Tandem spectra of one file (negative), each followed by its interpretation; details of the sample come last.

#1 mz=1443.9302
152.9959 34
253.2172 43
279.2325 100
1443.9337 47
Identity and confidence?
Tentative composition C79H138NaO17P2-. Class: Glycerophospholipids. Another ion of the same compound would help confirm this. Energy setting: 27.5.

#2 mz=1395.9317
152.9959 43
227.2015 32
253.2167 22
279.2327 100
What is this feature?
Assigned ions: 279.2327 C18H31O2-, 253.2167 C16H29O2-, 227.2015 C14H27O2-, 152.9959 C3H6O5P-. C77H137O17P2-; most likely C77H138O17P2 as [M-H]-. No structure assigned. Class: Glycerophospholipids. Energy setting: 27.5.

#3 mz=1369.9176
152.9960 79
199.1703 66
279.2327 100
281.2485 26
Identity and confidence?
C75H135O17P2-; most likely C75H136O17P2 as [M-H]-. No structure assigned. Energy setting: 27.5.
